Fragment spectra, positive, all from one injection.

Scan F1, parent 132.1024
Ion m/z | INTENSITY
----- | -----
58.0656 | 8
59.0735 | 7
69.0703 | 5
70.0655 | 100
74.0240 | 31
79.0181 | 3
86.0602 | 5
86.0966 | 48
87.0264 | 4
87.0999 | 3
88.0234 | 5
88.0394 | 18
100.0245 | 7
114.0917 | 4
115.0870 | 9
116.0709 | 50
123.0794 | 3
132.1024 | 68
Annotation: Tentatively Leucine, CC(C)CC(N)C(=O)O or a related isomer (C6H13NO2, [M+H]+). Class: Carboxylic acids and derivatives. (p = 0.52). It comes off at 16 s.
Chance of each structure for C6H13NO2 [M+H]+: 0.52 Leucine, CC(C)CC(N)C(=O)O | 0.10 Isoleucine, CCC(C)C(N)C(=O)O | 0.38 none of these
Assigned peaks: 58.0656 C3H8N+ | 69.0703 C5H9+ | 70.0655 C4H8N+ | 74.0240 C2H4NO2+ | 86.0602 C4H8NO+ | 86.0966 C5H12N+ | 88.0394 C3H6NO2+ | 116.0709 C5H10NO2+ | 132.1024 C6H14NO2+ precursor

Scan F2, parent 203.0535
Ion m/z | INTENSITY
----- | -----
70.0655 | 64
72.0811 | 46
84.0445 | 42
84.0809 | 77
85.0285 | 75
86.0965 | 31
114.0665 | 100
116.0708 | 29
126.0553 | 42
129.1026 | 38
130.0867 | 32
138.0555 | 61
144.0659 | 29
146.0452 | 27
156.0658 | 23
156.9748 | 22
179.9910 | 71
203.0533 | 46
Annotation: Small ions: 146.0452 C5H8NO4+, 138.0555 C7H8NO2+, 126.0553 C6H8NO2+, 85.0285 C4H5O2+, 84.0445 C4H6NO+. It comes off at 17 s.

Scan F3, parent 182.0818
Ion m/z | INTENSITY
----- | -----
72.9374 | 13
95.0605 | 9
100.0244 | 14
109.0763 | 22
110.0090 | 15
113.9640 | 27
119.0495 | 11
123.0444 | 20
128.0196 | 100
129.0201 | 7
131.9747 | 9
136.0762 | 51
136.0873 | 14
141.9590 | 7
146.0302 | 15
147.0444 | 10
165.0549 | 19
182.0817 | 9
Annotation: [M+H]+ of C9H11NO3, probably Tyrosine, NC(Cc1ccc(O)cc1)C(=O)O. Much of the strong signal is not assigned to this ion. It comes off at 17 s.

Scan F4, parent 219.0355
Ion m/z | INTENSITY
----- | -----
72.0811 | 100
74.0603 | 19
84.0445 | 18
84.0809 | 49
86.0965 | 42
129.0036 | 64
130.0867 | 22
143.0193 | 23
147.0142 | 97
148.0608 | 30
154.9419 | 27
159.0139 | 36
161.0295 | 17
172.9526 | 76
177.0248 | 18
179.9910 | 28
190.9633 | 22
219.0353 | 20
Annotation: Neutral losses: C2H2O to 177.0248, C2H4O2 to 159.0139. Small ions: 148.0608 C5H10NO4+. It comes off at 18 s.

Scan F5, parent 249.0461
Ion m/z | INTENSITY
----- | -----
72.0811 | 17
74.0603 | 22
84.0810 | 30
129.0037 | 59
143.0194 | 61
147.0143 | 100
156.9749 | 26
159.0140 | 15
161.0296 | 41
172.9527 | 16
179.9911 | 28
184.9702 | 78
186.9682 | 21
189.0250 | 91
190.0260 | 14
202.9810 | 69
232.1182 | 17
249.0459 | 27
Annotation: Neutral losses: C2H4O2 to 189.0250. It comes off at 18 s.

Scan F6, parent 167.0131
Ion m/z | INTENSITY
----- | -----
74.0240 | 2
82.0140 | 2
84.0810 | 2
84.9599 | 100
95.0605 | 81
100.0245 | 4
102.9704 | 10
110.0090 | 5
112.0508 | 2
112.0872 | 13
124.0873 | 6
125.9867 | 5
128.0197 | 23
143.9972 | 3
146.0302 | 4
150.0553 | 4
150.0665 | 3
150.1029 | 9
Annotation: Likely inorganic or metal-containing ion. This scan alone may not settle the call. (p = 0.78). It comes off at 19 s.

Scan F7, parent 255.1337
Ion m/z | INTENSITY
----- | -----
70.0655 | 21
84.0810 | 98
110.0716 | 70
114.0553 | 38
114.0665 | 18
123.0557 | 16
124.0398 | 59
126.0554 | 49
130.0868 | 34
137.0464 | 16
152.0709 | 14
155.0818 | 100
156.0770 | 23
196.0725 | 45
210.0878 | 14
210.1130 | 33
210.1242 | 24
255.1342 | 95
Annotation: Neutral losses: CH3NO to 210.1130. Small ions: 155.0818 C7H11N2O2+, 152.0709 C8H10NO2+, 130.0868 C6H12NO2+, 126.0554 C6H8NO2+, 124.0398 C6H6NO2+, 123.0557 C6H7N2O+, 114.0553 C5H8NO2+, 110.0716 C5H8N3+, 84.0810 C5H10N+, 70.0655 C4H8N+. It comes off at 20 s.

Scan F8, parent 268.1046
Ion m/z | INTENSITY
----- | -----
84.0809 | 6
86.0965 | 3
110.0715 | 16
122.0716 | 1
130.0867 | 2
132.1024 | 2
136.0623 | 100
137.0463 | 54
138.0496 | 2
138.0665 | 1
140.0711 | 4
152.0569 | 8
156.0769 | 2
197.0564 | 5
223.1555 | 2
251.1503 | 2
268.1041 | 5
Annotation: [M+H]+ of C10H13N5O4, probably Adenosine, Nc1ncnc2c1ncn2C1OC(CO)C(O)C1O. Class: Purine nucleosides. (p = 0.78). It comes off at 22 s.
Chance of each structure for C10H13N5O4 [M+H]+: 0.78 Adenosine, Nc1ncnc2c1ncn2C1OC(CO)C(O)C1O | 0.22 none of these
Assigned peaks: 84.0809 C5H10N+ | 110.0715 C5H8N3+ | 136.0623 C5H6N5+ protonated adenine | 137.0463 C5H5N4O+ | 140.0711 C7H10NO2+ | 152.0569 C5H6N5O+ | 197.0564 C8H9N2O4+ | 268.1041 C10H14N5O4+ precursor

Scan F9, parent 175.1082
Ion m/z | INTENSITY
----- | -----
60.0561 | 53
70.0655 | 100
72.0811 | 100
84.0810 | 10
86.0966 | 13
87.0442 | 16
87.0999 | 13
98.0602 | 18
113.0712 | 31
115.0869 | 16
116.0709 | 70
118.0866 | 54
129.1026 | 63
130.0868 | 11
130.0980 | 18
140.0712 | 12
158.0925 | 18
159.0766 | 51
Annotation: Tentatively Gly-Val, CC(C)C(NC(=O)CN)C(=O)O or a related isomer (C7H14N2O3, [M+H]+). Class: Carboxylic acids and derivatives. (p = 0.58). It comes off at 23 s.
Chance of each structure for C7H14N2O3 [M+H]+: 0.44 Gly-Val, CC(C)C(NC(=O)CN)C(=O)O | 0.56 none of these
Assigned peaks: 70.0655 C4H8N+ | 72.0811 C4H10N+ | 84.0810 C5H10N+ | 86.0966 C5H12N+ | 87.0442 C4H7O2+ | 98.0602 C5H8NO+ | 113.0712 C5H9N2O+ | 115.0869 C5H11N2O+ | 116.0709 C5H10NO2+ | 118.0866 C5H12NO2+ | 129.1026 C6H13N2O+ | 130.0868 C6H12NO2+ | 140.0712 C7H10NO2+ | 159.0766 C6H11N2O3+

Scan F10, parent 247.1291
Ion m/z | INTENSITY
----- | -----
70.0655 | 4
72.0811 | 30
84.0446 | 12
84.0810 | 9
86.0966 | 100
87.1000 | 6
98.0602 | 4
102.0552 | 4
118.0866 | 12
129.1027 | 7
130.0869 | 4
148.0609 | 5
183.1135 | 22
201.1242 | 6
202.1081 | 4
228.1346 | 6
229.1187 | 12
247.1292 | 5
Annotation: C10H19N2O5+; most likely C10H18N2O5 as [M+H]+. No structure assigned. Class: Carboxylic acids and derivatives. (p = 0.98). It comes off at 24 s.
Chance of each structure for C10H18N2O5 [M+H]+: 0.13 Ile-Asp, CCC(C)C(N)C(=O)NC(CC(=O)O)C(=O)O | 0.11 Leu-Asp, CC(C)CC(N)C(=O)NC(CC(=O)O)C(=O)O | 0.07 Asp-Ile, CCC(C)C(NC(=O)C(N)CC(=O)O)C(=O)O | 0.69 none of these
Assigned peaks: 70.0655 C4H8N+ | 72.0811 C4H10N+ | 84.0446 C4H6NO+ | 84.0810 C5H10N+ | 86.0966 C5H12N+ | 98.0602 C5H8NO+ | 102.0552 C4H8NO2+ | 118.0866 C5H12NO2+ | 129.1027 C6H13N2O+ | 130.0869 C6H12NO2+ | 148.0609 C5H10NO4+ | 183.1135 C9H15N2O2+ | 201.1242 C9H17N2O3+ | 229.1187 C10H17N2O4+ | 247.1292 C10H19N2O5+ precursor

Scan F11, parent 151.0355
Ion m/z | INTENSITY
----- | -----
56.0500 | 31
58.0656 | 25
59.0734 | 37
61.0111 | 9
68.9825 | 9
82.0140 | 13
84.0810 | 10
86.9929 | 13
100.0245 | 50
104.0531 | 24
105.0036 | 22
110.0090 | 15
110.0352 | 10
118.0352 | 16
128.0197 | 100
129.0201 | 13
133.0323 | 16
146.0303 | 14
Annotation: Probably not a sample metabolite as such: magnesium adduct ion, MgC5H7N2O2+. This scan alone may not settle the call. (p = 0.77). It comes off at 25 s.

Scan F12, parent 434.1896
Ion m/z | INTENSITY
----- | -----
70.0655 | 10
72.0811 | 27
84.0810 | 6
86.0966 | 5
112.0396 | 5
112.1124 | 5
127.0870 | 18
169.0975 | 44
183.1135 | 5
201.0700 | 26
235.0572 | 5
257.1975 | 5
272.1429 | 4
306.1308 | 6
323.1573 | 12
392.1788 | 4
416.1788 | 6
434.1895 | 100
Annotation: C17H32N5O4S2+; most likely C17H31N5O4S2 as [M+H]+. No structure assigned. Class: Carboxylic acids and derivatives. (p = 0.87). It comes off at 25 s.
Assigned peaks: 70.0655 C4H8N+ | 72.0811 C4H10N+ | 84.0810 C5H10N+ | 86.0966 C5H12N+ | 112.0396 C5H6NO2+ | 112.1124 C7H14N+ | 127.0870 C6H11N2O+ | 169.0975 C8H13N2O2+ | 183.1135 C9H15N2O2+ | 235.0572 C8H15N2O2S2+ | 257.1975 C12H25N4O2+ | 272.1429 C12H22N3O2S+ | 306.1308 C12H24N3O2S2+ | 323.1573 C12H27N4O2S2+ | 392.1788 C15H30N5O3S2+ | 416.1788 C17H30N5O3S2+ | 434.1895 C17H32N5O4S2+ precursor

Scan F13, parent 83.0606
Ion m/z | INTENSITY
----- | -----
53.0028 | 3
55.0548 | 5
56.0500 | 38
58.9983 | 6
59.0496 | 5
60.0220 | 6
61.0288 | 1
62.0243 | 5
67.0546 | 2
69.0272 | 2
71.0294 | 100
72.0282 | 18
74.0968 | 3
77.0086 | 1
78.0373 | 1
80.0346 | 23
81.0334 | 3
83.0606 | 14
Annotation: Composition C4H7N2+; not identified further. This scan alone may not settle the call. Much of the strong signal is not assigned to this ion. It comes off at 27 s.

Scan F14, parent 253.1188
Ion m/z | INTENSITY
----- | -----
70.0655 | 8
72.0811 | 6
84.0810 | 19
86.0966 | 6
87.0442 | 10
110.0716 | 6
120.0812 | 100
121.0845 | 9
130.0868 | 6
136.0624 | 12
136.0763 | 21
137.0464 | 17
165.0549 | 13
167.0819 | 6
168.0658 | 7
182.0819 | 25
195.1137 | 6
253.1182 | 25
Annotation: Tentatively H-Phe-Ser-OH, NC(Cc1ccccc1)C(=O)NC(CO)C(=O)O or a related isomer (C12H16N2O4, [M+H]+). (p = 0.52). It comes off at 28 s.
Chance of each structure for C12H16N2O4 [M+H]+: 0.40 H-Phe-Ser-OH, NC(Cc1ccccc1)C(=O)NC(CO)C(=O)O | 0.07 CC(N)C(=O)NC(Cc1ccc(O)cc1)C(=O)O | 0.53 none of these
Assigned peaks: 70.0655 C4H8N+ | 72.0811 C4H10N+ | 84.0810 C5H10N+ | 86.0966 C5H12N+ | 87.0442 C4H7O2+ | 120.0812 C8H10N+ | 130.0868 C6H12NO2+ | 136.0763 C8H10NO+ | 165.0549 C9H9O3+ | 167.0819 C8H11N2O2+ | 168.0658 C8H10NO3+ | 182.0819 C9H12NO3+ | 195.1137 C10H15N2O2+ | 253.1182 C12H17N2O4+ precursor

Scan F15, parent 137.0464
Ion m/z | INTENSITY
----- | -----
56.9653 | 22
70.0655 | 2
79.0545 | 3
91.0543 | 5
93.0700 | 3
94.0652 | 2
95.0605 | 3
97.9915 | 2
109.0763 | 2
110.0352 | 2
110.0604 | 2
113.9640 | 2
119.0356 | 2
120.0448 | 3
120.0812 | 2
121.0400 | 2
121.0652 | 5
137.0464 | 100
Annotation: Best ion formula, uncertain: C5H5N4O+. It comes off at 30 s.

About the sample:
Source: Mus musculus
Instrument: Q-Exactive
Genotype: Apoe knockout
Material: feces
Dataset: ApoEKO IHC mousegut
Accession: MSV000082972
